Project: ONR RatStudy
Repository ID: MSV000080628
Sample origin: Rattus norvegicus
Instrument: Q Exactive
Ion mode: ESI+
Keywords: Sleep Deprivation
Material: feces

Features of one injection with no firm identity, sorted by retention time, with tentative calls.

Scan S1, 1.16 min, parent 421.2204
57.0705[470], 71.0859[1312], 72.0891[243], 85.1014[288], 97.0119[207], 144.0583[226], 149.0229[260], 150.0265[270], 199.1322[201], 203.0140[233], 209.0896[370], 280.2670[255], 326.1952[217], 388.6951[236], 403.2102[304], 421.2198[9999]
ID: Best ion formula, uncertain: C21H34NaO7+. A better scan would help confirm this. Estimated probability 0.62.
Peaks: 421.2198: C21H34NaO7+ (precursor); 403.2102: C21H32NaO6+ (H2O lost); 199.1322: C11H19O3+; 149.0229: C8H5O3+; 85.1014: C6H13+; 71.0859: C5H11+; 57.0705: C4H9+

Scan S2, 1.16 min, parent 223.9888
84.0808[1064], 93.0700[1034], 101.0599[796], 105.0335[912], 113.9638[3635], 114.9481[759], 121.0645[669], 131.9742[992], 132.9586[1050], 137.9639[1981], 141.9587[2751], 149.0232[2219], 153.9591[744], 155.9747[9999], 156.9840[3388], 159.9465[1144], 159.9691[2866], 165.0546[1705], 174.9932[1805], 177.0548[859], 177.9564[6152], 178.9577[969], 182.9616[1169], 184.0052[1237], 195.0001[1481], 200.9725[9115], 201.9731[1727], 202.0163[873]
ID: Reads as inorganic or metal-containing ion. Estimated probability 0.80.

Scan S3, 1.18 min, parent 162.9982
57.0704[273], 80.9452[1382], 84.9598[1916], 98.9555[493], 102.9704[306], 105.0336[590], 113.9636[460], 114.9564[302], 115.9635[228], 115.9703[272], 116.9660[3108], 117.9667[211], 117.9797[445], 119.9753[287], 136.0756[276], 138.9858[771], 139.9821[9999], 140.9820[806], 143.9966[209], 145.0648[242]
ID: Reads as inorganic or metal-containing ion. Estimated probability 0.80.

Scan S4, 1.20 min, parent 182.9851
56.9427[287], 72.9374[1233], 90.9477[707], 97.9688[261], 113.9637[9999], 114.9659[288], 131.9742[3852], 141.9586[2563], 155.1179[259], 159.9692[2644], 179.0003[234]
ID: Reads as inorganic or metal-containing ion. Estimated probability 0.80.

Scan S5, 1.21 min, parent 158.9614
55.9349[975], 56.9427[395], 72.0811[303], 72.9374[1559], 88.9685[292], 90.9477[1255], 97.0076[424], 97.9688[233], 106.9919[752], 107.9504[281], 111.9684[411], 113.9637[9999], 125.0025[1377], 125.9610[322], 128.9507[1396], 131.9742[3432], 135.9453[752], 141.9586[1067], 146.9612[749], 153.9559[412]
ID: Reads as inorganic or metal-containing ion. Estimated probability 0.80.

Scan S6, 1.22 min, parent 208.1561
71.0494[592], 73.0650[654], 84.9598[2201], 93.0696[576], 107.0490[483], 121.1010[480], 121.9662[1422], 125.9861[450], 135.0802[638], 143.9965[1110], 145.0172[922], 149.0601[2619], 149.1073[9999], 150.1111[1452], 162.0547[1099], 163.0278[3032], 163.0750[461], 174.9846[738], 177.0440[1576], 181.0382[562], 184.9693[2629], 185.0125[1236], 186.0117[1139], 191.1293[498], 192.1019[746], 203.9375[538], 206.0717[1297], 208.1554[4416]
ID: Best ion formula, uncertain: C10H18N5+. The call may need more than this one scan.

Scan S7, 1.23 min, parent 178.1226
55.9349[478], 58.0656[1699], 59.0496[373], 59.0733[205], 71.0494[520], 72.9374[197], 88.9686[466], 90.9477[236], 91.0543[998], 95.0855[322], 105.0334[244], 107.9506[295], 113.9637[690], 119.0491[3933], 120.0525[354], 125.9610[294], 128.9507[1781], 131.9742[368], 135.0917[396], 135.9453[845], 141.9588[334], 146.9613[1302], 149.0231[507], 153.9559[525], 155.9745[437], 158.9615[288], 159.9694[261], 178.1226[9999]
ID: Tentatively trimethyl(phenacyl)azanium, C[N+](C)(C)CC(=O)c1ccccc1 or a related isomer (C11H16NO, [M]+).

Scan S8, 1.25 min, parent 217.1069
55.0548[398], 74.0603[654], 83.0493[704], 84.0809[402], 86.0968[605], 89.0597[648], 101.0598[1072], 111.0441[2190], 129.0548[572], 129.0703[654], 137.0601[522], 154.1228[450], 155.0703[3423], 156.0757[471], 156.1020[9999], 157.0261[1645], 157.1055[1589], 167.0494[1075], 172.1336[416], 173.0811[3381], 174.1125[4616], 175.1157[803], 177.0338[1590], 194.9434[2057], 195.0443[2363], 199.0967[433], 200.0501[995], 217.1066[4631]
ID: Best ion formula, uncertain: C10H17O5+. Much of the strong signal is not assigned to this ion.

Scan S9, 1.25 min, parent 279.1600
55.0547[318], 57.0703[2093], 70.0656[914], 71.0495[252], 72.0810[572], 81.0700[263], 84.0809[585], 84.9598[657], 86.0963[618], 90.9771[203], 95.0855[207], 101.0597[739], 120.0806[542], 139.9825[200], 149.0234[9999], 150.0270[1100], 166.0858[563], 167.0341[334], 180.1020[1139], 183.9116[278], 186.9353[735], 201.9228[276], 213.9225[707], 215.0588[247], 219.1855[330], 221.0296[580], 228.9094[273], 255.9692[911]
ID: Ion C16H23O4+, likely [M+H]+ of C16H22O4; structure open. Class: Benzene and substituted derivatives. Estimated probability 0.85.
Peaks: 149.0234: C8H5O3+; 101.0597: C5H9O2+; 57.0703: C4H9+
Candidates for C16H22O4 [M+H]+, with the chance of each: Octyl hydrogen phthalate, CCCCCCCCOC(=O)c1ccccc1C(=O)O 10%; Diisobutyl phthalate, CC(C)COC(=O)c1ccccc1C(=O)OCC(C)C 6%; Dibutyl phthalate, CCCCOC(=O)c1ccccc1C(=O)OCCCC 5%; none of these 79%

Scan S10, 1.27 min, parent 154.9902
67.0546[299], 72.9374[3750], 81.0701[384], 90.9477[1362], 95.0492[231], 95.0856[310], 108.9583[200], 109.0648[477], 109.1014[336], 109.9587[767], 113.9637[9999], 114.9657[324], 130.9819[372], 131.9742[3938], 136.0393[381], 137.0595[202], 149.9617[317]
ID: Reads as inorganic or metal-containing ion. Estimated probability 0.80.

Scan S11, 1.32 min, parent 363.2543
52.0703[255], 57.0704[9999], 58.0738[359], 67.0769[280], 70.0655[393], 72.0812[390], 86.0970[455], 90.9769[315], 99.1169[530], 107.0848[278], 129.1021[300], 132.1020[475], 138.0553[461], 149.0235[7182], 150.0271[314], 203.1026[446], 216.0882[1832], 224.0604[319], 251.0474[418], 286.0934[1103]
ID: Ion C22H35O4+, likely [M+H]+ of C22H34O4; structure open. Class: Benzene and substituted derivatives. A better scan would help confirm this. Estimated probability 0.92.
Peaks: 149.0235: C8H5O3+; 99.1169: C7H15+; 57.0704: C4H9+
Candidates for C22H34O4 [M+H]+, with the chance of each: Diisoheptyl phthalate, CC(C)CCCCOC(=O)c1ccccc1C(=O)OCCCCC(C)C 30%; Diheptyl phthalate, CCCCCCCOC(=O)c1ccccc1C(=O)OCCCCCCC 18%; none of these 52%

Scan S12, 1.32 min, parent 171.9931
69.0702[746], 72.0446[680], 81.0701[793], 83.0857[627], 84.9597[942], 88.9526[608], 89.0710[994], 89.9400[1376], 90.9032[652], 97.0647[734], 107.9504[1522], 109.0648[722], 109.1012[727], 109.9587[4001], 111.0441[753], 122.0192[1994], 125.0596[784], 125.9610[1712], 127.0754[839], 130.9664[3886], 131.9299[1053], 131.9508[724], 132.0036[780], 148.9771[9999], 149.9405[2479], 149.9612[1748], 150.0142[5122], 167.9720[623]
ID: Reads as inorganic or metal-containing ion. A better scan would help confirm this. Estimated probability 0.78.

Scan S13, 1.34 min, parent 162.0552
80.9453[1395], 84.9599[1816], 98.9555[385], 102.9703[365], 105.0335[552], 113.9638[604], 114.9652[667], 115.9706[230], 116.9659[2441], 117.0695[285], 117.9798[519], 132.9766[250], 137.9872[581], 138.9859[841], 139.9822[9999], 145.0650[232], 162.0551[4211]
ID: Best ion formula, uncertain: C9H8NO2+. May be an in-source fragment. Much of the strong signal is not assigned to this ion.

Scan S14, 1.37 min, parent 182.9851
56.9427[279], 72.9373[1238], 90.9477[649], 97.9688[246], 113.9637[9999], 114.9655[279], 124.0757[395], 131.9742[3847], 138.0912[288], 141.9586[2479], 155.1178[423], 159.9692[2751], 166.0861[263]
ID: Reads as inorganic or metal-containing ion. Estimated probability 0.80.

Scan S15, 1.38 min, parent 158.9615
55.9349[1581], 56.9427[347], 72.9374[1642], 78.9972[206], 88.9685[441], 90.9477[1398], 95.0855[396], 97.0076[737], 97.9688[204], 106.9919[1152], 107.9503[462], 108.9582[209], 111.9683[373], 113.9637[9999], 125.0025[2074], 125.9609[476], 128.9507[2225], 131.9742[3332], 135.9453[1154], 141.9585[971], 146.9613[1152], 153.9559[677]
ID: Reads as inorganic or metal-containing ion. Estimated probability 0.80.

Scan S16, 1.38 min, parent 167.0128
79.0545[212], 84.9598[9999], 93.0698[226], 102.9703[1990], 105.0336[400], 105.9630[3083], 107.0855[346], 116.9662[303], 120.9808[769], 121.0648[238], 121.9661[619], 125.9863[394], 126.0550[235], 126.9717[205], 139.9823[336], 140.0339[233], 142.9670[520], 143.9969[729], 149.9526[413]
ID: Reads as inorganic or metal-containing ion. Estimated probability 0.80.

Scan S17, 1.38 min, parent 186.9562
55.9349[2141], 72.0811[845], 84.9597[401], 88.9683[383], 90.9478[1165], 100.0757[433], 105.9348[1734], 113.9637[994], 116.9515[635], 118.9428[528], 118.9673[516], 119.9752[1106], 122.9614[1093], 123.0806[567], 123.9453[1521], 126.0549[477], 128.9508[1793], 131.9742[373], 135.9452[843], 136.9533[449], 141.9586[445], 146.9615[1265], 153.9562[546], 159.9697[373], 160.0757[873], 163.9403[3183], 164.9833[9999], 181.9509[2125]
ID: Reads as inorganic or metal-containing ion. Estimated probability 0.80.

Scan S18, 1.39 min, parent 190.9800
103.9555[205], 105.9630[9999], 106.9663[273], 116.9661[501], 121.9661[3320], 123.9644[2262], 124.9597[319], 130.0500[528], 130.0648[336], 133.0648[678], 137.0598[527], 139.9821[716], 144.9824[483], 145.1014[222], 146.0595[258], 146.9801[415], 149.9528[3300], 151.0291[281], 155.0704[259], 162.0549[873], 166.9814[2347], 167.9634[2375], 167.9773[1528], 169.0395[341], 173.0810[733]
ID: Reads as inorganic or metal-containing ion. Estimated probability 0.80.

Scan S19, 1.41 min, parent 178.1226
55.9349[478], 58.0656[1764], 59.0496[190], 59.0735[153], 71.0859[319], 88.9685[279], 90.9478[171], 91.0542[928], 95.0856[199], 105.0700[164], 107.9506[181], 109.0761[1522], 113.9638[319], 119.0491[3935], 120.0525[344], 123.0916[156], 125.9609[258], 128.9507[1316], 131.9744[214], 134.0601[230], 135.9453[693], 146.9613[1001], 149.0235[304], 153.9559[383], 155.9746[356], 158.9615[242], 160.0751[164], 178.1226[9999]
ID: Tentatively trimethyl(phenacyl)azanium, C[N+](C)(C)CC(=O)c1ccccc1 or a related isomer (C11H16NO, [M]+). Estimated probability 0.51.
Peaks: 178.1226: C11H16NO+ (precursor); 134.0601: C8H8NO+ (C3H8 lost); 119.0491: C8H7O+ (C3H9N lost); 105.0700: C8H9+ (C3H7NO lost); 95.0856: C7H11+ (C4H5NO lost); 91.0542: C7H7+ (C4H9NO lost); 71.0859: C5H11+; 59.0496: C3H7O+; 58.0656: C3H8N+
Candidates for C11H16NO [M]+, with the chance of each: trimethyl(phenacyl)azanium, C[N+](C)(C)CC(=O)c1ccccc1 36%; none of these 64%
